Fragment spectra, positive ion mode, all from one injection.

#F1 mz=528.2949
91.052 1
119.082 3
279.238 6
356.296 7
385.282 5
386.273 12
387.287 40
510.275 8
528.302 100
Ion formula probably C27H45NO7P+. What was isolated is the M+2 isotope of that ion. Observed at 78 s.

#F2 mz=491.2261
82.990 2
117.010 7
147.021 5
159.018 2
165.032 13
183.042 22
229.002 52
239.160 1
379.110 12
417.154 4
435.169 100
Ion formula probably C23H41O7P2+. Observed at 111 s.
Peaks:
m/z 435.169 C19H33O7P2+ (loss of C4H8)
m/z 229.002 C5H11O6P2+
m/z 165.032 C5H10O4P+
m/z 147.021 C5H8O3P+

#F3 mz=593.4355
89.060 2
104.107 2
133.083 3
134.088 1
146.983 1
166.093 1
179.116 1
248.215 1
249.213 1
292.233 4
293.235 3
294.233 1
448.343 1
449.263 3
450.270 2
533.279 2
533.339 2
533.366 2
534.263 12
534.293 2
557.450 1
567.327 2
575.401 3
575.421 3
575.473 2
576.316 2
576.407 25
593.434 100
By mass alone: 104.107 C5H14NO+, 89.060 C4H9O2+. No confident formula. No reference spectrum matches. Observed at 90 s.

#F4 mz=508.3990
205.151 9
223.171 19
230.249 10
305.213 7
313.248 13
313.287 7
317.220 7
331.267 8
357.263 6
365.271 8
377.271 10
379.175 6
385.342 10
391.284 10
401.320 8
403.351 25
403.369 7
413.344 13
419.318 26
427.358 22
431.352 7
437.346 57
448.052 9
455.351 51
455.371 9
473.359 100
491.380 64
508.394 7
Composition C30H54NO5+; not identified further. This scan alone may not settle the call. Observed at 66 s.

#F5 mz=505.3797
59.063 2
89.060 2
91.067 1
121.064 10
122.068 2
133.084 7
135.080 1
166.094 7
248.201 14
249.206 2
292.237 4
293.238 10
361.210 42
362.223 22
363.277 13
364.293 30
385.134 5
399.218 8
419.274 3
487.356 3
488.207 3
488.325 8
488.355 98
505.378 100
Mass differences fit NH3 to 488.355. Formula candidates: C26H53N2O7+ (score 0.22, explains 58%). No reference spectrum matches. Observed at 88 s.

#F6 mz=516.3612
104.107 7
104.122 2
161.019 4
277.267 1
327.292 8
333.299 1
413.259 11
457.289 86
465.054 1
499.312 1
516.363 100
Mass differences fit C3H9N to 457.289. By mass alone: 104.107 C5H14NO+. Formula candidates: C26H50N3O7+ (score 0.11, explains 68%). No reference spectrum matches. Observed at 119 s.

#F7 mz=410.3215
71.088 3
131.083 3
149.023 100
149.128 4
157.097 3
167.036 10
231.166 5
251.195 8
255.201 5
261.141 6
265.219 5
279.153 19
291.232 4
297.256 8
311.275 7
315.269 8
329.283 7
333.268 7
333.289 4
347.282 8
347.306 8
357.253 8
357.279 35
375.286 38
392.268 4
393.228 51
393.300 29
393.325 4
C24H44NO4+; most likely C24H40O4 as [M+NH4]+. No structure assigned. Observed at 73 s.
Peaks:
m/z 393.300 C24H41O4+ (loss of NH3)
m/z 357.279 C24H37O2+ (loss of 2 H2O + NH3)
m/z 329.283 C23H37O+ (loss of CH7NO3)
m/z 315.269 C22H35O+ (loss of C2H9NO3)
m/z 311.275 C23H35+ (loss of CH9NO4)
m/z 297.256 C22H33+
m/z 149.023 C8H5O3+

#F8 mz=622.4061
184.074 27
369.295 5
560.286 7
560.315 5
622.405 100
Probably PC 23:1;O, C31H60NO9P, as [M+H]+. Observed at 120 s.
Peaks:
m/z 622.405 C31H61NO9P+ precursor
m/z 184.074 C5H15NO4P+

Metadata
Organism or sample type: Homo sapiens
Material: plasma
Clinical group: metabolic syndrome
Time: visit 3
Title: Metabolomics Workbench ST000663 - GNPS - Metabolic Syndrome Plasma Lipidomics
Tags: Metabolomics Workbench, ST000663, MS analysis
